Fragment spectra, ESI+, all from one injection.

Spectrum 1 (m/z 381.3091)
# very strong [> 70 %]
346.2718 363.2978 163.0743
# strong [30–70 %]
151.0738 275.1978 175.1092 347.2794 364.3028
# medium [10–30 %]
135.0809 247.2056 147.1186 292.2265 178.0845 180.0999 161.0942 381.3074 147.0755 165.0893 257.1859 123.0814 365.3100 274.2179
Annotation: Tentative composition C22H41N2O3+. It comes off at 6.9 min.
Peak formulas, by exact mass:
- 123.0814 C8H11O+
- 135.0809 C9H11O+
- 147.0755 C5H11N2O3+
- 151.0738 C9H11O2+
- 161.0942 C11H13O+
- 163.0743 C10H11O2+
- 165.0893 C10H13O2+
- 175.1092 C7H15N2O3+
- 178.0845 C10H12NO2+
- 180.0999 C10H14NO2+
- 247.2056 C17H27O+ (C5H14N2O2 lost)
- 257.1859 C13H25N2O3+ (C9H16 lost)
- 292.2265 C18H30NO2+ (C4H11NO lost)
- 346.2718 C22H36NO2+ (H2O + NH3 lost)
- 363.2978 C22H39N2O2+ (H2O lost)
- 381.3074 precursor

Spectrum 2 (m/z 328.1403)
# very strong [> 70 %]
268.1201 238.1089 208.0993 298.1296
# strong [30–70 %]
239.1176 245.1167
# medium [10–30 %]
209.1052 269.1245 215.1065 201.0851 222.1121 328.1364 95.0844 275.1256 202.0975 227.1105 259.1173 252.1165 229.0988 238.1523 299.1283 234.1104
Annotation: Losses from the precursor: CH2O to 298.1296, C2H4O2 to 268.1201. It comes off at 6.9 min.

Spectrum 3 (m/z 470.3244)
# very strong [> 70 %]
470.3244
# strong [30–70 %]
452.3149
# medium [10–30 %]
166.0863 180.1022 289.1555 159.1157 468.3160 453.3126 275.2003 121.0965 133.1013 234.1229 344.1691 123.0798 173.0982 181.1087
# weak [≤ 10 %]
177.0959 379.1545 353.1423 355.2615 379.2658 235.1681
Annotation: Tentative composition C29H44NO4+. A better scan would help confirm this. It comes off at 7.0 min.
Peak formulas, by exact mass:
- 123.0798 C8H11O+
- 133.1013 C10H13+
- 159.1157 C12H15+
- 166.0863 C9H12NO2+
- 180.1022 C10H14NO2+
- 235.1681 C15H23O2+
- 275.2003 C18H27O2+ (C11H17NO2 lost)
- 355.2615 C24H35O2+ (C5H9NO2 lost)
- 379.2658 C26H35O2+ (C3H9NO2 lost)
- 452.3149 C29H42NO3+ (H2O lost)
- 470.3244 precursor

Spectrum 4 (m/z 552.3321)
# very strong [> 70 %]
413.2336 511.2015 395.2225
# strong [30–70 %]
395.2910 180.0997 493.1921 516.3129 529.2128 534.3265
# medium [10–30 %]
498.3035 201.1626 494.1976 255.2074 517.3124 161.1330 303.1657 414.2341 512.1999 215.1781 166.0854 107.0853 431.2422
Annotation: Tentative composition C30H50NO6S+. A better scan would help confirm this. It comes off at 7.1 min.
Peak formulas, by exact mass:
- 107.0853 C8H11+
- 161.1330 C12H17+
- 166.0854 C9H12NO2+
- 180.0997 C10H14NO2+
- 201.1626 C15H21+
- 215.1781 C16H23+
- 255.2074 C19H27+
- 395.2225 C22H35O4S+ (C8H15NO2 lost)
- 395.2910 C27H39O2+ (C3H11NO4S lost)
- 413.2336 C22H37O5S+ (C8H13NO lost)
- 498.3035 C30H44NO3S+ (3 H2O lost)
- 516.3129 C30H46NO4S+ (2 H2O lost)
- 534.3265 C30H48NO5S+ (H2O lost)

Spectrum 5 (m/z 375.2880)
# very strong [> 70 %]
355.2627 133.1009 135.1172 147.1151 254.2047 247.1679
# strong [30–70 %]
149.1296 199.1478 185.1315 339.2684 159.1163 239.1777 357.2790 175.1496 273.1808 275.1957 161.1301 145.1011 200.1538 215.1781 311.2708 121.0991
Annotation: Tentative composition C24H39O3+. Likely class: Steroids and steroid derivatives. It comes off at 7.2 min.
Peak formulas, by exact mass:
- 121.0991 C9H13+
- 133.1009 C10H13+
- 135.1172 C10H15+
- 145.1011 C11H13+
- 147.1151 C11H15+
- 159.1163 C12H15+
- 175.1496 C13H19+
- 185.1315 C14H17+ (C10H22O3 lost)
- 199.1478 C15H19+ (C9H20O3 lost)
- 215.1781 C16H23+ (C8H16O3 lost)
- 247.1679 C16H23O2+ (C8H16O lost)
- 311.2708 C23H35+ (CH2O2 + H2O lost)
- 339.2684 C24H35O+ (2 H2O lost)
- 357.2790 C24H37O2+ (H2O lost)

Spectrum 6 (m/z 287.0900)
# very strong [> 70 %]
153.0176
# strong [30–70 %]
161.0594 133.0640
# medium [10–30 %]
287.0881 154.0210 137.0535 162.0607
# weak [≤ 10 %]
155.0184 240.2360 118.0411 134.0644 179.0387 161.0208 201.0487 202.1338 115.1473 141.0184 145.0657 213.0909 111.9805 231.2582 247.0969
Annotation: Likely isosakuranetin, COc1ccc(C2CC(=O)c3c(O)cc(O)cc3O2)cc1 (C16H14O5, [M+H]+). Likely class: Flavonoids. It comes off at 7.2 min.
Peak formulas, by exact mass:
- 133.0640 C9H9O+ (C7H6O4 lost)
- 153.0176 C7H5O4+ (C9H10O lost)
- 161.0594 C10H9O2+ (C6H6O3 lost)
- 287.0881 precursor
Candidates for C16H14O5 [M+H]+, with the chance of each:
- isosakuranetin, COc1ccc(C2CC(=O)c3c(O)cc(O)cc3O2)cc1: 83%
- none of these: 17%

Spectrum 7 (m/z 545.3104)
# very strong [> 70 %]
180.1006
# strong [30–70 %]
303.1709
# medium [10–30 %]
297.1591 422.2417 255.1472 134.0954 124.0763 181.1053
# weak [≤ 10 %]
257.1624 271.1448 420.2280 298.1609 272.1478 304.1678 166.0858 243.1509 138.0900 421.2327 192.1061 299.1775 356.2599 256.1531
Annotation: Tentative composition C32H41N4O4+. It comes off at 7.2 min.
Peak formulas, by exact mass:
- 124.0763 C7H10NO+
- 134.0954 C9H12N+
- 138.0900 C8H12NO+
- 166.0858 C9H12NO2+
- 180.1006 C10H14NO2+
- 243.1509 C15H19N2O+
- 297.1591 C18H21N2O2+
- 356.2599 C23H34NO2+ (C9H7N3O2 lost)
- 421.2327 C27H33O4+ (C5H8N4 lost)
- 422.2417 C25H32N3O3+ (C7H9NO lost)

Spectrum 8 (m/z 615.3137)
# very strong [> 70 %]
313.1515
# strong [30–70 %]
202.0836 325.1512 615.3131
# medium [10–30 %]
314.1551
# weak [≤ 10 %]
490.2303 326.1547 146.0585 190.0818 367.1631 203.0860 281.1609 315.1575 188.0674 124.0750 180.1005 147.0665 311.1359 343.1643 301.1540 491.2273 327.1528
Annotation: [M+Na]+ of C33H44N4O6; best candidate, uncertain: Urobilinogen, CCC1=C(C)C(Cc2[nH]c(Cc3[nH]c(CC4NC(=O)C(C)=C4CC)c(C)c3CCC(=O)O)c(CCC(=O)O)c2C)NC1=O. Likely class: Tetrapyrroles and derivatives. It comes off at 7.3 min.
Candidates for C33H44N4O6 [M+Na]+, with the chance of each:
- Urobilinogen, CCC1=C(C)C(Cc2[nH]c(Cc3[nH]c(CC4NC(=O)C(C)=C4CC)c(C)c3CCC(=O)O)c(CCC(=O)O)c2C)NC1=O: 54%
- CCC1=C(C)C(Cc2[nH]c(Cc3[nH]c(CC4NC(=O)C(CC)=C4C)c(C)c3CCC(=O)O)c(CCC(=O)O)c2C)NC1=O: 16%
- none of these: 30%

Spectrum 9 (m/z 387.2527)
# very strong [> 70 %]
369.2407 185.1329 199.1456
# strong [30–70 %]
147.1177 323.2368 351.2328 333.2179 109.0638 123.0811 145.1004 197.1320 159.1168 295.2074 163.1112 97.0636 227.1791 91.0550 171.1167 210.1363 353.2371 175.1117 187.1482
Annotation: C24H35O4+; most likely C24H34O4 as [M+H]+. No structure assigned. It comes off at 7.3 min.
Peak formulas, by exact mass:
- 91.0550 C7H7+
- 97.0636 C6H9O+
- 109.0638 C7H9O+
- 123.0811 C8H11O+
- 145.1004 C11H13+
- 147.1177 C11H15+
- 159.1168 C12H15+
- 163.1112 C11H15O+
- 171.1167 C13H15+
- 175.1117 C12H15O+
- 185.1329 C14H17+
- 187.1482 C14H19+
- 197.1320 C15H17+ (C9H18O4 lost)
- 199.1456 C15H19+ (C9H16O4 lost)
- 227.1791 C17H23+ (C7H12O4 lost)
- 295.2074 C21H27O+ (C3H8O3 lost)
- 323.2368 C23H31O+ (CH2O2 + H2O lost)
- 333.2179 C24H29O+ (3 H2O lost)
- 351.2328 C24H31O2+ (2 H2O lost)
- 369.2407 C24H33O3+ (H2O lost)

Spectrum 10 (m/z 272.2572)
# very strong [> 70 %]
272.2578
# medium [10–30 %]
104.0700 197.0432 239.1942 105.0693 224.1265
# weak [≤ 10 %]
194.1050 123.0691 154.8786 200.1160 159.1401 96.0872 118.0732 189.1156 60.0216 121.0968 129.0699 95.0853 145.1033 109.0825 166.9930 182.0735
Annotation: Tentative composition C16H34NO2+. A better scan would help confirm this. It comes off at 7.4 min.

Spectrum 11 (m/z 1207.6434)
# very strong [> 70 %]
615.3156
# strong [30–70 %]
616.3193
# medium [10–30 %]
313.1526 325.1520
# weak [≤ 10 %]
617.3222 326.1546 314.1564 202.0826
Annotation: Composition C66H88N8NaO12+; not identified further. Much of the strong signal is not assigned to this ion. It comes off at 7.4 min.

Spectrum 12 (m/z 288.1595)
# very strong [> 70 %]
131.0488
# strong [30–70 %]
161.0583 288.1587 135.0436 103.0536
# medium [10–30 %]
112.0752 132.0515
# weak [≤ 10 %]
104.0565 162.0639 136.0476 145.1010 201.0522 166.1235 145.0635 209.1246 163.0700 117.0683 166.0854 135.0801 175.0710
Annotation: C17H22NO3+; most likely C17H21NO3 as [M+H]+. No structure assigned. Likely class: Benzodioxoles. It comes off at 7.5 min.
Peak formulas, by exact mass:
- 103.0536 C8H7+ (C9H15NO3 lost)
- 112.0752 C6H10NO+ (C11H12O2 lost)
- 131.0488 C9H7O+ (C8H15NO2 lost)
- 135.0436 C8H7O2+ (C9H15NO lost)
- 161.0583 C10H9O2+ (C7H13NO lost)
- 288.1587 precursor
Candidates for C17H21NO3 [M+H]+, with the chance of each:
- 5-(1,3-benzodioxol-5-yl)-1-piperidin-1-ylpent-4-en-1-one, O=C(CCC=Cc1ccc2c(c1)OCO2)N1CCCCC1 (in silico): 15%
- none of these: 85%

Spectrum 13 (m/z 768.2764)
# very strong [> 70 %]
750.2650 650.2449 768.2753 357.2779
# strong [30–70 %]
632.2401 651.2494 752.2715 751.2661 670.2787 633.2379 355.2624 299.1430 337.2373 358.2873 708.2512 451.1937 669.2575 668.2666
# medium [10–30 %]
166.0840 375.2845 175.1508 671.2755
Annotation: Losses from the precursor: H2O to 750.2650, C2H4O2 to 708.2512. It comes off at 7.8 min.

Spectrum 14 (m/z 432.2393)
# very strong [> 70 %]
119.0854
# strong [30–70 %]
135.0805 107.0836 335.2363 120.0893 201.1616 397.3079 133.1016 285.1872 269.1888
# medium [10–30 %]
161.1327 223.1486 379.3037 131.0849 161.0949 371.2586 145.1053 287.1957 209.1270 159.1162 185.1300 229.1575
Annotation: Composition C24H34NO6+; not identified further. A better scan would help confirm this. It comes off at 8.0 min.
Peak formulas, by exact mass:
- 107.0836 C8H11+
- 119.0854 C9H11+
- 131.0849 C10H11+
- 133.1016 C10H13+
- 135.0805 C9H11O+
- 159.1162 C12H15+
- 161.0949 C11H13O+
- 161.1327 C12H17+
- 185.1300 C14H17+
- 201.1616 C15H21+
- 223.1486 C17H19+
- 229.1575 C16H21O+
- 269.1888 C19H25O+ (C5H9NO5 lost)
- 285.1872 C19H25O2+ (C5H9NO4 lost)

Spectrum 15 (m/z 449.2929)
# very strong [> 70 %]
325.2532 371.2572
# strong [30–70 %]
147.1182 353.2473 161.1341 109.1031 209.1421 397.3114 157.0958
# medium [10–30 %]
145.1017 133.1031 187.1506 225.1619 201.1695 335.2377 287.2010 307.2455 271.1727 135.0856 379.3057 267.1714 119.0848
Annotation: Tentative composition C26H41O6+. It comes off at 8.1 min.
Peak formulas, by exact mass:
- 119.0848 C9H11+
- 145.1017 C11H13+
- 147.1182 C11H15+
- 161.1341 C12H17+
- 225.1619 C17H21+
- 287.2010 C19H27O2+ (C7H14O4 lost)
- 307.2455 C16H35O5+ (C10H6O lost)
- 325.2532 C23H33O+ (C3H8O5 lost)
- 335.2377 C24H31O+ (C2H10O5 lost)
- 353.2473 C24H33O2+ (C2H8O4 lost)
- 371.2572 C24H35O3+ (C2H6O3 lost)

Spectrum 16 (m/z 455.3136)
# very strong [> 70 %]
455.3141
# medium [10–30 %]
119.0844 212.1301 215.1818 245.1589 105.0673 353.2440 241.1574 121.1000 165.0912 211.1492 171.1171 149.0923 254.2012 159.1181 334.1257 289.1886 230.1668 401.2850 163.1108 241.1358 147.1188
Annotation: Tentative composition C29H43O4+. A better scan would help confirm this. It comes off at 8.1 min.

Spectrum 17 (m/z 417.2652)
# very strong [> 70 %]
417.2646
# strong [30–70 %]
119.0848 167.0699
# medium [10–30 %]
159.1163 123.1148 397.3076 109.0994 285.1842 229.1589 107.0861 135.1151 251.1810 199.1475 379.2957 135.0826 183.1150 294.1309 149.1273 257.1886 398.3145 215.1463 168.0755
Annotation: Tentative composition C25H37O5+. It comes off at 8.1 min.
Peak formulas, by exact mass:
- 107.0861 C8H11+
- 109.0994 C8H13+
- 119.0848 C9H11+
- 123.1148 C9H15+
- 135.1151 C10H15+
- 159.1163 C12H15+
- 167.0699 C9H11O3+
- 183.1150 C14H15+
- 199.1475 C15H19+
- 229.1589 C16H21O+ (C9H16O4 lost)
- 251.1810 C19H23+ (C6H14O5 lost)
- 257.1886 C18H25O+ (C7H12O4 lost)
- 285.1842 C19H25O2+ (C6H12O3 lost)
- 417.2646 precursor

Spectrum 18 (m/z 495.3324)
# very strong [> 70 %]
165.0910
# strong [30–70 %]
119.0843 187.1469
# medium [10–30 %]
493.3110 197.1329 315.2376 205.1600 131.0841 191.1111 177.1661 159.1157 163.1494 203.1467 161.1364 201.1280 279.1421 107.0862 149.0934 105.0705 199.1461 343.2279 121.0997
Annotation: By mass alone: 163.1494 C12H19+, 107.0862 C8H11+. It comes off at 8.3 min.

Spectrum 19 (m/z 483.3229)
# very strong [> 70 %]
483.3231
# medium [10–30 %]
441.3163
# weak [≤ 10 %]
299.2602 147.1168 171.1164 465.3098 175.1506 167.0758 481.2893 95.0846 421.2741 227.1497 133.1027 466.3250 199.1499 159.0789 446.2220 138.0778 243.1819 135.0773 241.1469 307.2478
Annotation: Formula candidates: C26H47N2O4S+ (90% of fragment height). Losses from the precursor: H2O to 465.3098. It comes off at 8.6 min.

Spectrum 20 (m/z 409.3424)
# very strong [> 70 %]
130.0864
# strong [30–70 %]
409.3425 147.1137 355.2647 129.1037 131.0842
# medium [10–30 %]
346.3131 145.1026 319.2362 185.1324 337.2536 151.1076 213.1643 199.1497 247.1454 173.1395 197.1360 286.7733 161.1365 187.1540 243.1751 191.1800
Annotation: A weak lead: FA 18:2 amide of lysine, C24H44N2O3, [M+H]+. A better scan would help confirm this. It comes off at 8.6 min.
Peak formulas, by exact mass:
- 129.1037 C6H13N2O+
- 130.0864 C6H12NO2+
- 131.0842 C10H11+
- 145.1026 C11H13+
- 147.1137 C6H15N2O2+
- 151.1076 C5H15N2O3+
- 185.1324 C14H17+
- 191.1800 C14H23+
- 199.1497 C15H19+
- 213.1643 C16H21+ (C8H24N2O3 lost)
- 346.3131 C23H40NO+ (CH5NO2 lost)
- 409.3425 precursor

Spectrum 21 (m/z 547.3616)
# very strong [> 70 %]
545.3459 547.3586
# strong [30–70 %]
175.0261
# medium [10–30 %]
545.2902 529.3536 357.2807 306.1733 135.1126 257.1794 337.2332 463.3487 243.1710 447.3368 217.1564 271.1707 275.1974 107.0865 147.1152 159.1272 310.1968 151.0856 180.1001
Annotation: By mass alone: 107.0865 C8H11+. It comes off at 8.6 min.

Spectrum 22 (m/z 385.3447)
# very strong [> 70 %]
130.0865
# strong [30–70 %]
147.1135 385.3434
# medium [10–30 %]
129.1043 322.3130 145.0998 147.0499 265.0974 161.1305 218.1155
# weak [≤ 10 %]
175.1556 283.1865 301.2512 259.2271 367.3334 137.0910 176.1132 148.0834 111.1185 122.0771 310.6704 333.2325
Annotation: [M+H]+ of C22H44N2O3; a weak lead is Lys-C16:0, CCCCCCCCCCCCCCCC(=O)NC(CCCCN)C(=O)O or something close to it. It comes off at 8.9 min.
Peak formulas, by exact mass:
- 111.1185 C8H15+
- 130.0865 C6H12NO2+
- 137.0910 C4H13N2O3+
- 145.0998 C11H13+
- 147.1135 C6H15N2O2+
- 161.1305 C12H17+
- 259.2271 C15H31O3+ (C7H14N2 lost)
- 301.2512 C16H33N2O3+ (C6H12 lost)
- 322.3130 C21H40NO+ (CH5NO2 lost)
- 367.3334 C22H43N2O2+ (H2O lost)
- 385.3434 precursor
Candidates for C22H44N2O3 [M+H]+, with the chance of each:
- 2-amino-6-(hexadecanoylamino)hexanoic acid, CCCCCCCCCCCCCCCC(=O)NCCCCC(N)C(=O)O: 20%
- Lys-C16:0, CCCCCCCCCCCCCCCC(=O)NC(CCCCN)C(=O)O: 15%
- none of these: 65%

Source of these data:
Organisms in the study include: Homo sapiens, Rattus norvegicus
Instrument: maXis
Preparation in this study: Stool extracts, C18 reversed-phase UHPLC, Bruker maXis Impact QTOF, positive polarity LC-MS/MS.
Material: stool
Method: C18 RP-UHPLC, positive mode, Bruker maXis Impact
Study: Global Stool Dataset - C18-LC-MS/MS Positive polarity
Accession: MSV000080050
